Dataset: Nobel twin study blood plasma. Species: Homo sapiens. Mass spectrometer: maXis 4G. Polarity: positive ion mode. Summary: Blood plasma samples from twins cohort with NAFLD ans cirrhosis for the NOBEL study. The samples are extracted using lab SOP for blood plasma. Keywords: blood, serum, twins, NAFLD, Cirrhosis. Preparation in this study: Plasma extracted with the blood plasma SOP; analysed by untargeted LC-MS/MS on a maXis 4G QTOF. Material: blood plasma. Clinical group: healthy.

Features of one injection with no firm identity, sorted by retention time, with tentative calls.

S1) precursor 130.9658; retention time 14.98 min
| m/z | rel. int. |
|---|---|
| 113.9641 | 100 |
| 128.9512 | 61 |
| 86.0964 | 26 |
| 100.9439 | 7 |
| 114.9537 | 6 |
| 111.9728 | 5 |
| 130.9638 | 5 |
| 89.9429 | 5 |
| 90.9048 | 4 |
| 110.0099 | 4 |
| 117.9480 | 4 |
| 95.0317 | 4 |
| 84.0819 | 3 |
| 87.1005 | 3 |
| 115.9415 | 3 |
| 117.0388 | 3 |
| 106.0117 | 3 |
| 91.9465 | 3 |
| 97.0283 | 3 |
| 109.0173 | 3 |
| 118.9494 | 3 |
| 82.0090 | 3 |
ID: Likely inorganic or metal-containing ion.

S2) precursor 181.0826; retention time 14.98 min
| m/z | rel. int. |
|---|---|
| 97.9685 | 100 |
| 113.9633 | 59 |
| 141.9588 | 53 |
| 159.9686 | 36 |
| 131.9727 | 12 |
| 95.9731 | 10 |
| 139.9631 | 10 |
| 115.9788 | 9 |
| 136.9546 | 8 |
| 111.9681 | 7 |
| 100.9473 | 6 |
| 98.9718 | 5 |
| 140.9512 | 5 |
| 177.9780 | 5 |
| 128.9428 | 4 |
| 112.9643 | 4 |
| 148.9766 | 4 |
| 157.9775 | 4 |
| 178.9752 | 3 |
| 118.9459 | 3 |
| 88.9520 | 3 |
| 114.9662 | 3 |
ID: Likely inorganic or metal-containing ion.

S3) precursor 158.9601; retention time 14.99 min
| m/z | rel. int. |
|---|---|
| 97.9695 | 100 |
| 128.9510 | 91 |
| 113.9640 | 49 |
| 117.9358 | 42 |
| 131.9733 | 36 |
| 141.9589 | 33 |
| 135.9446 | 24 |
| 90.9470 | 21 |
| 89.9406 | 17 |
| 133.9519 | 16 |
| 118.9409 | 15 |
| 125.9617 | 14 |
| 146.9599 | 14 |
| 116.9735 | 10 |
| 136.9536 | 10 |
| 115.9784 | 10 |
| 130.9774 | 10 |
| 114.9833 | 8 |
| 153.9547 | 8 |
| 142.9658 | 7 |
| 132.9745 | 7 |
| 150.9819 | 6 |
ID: Likely inorganic or metal-containing ion.
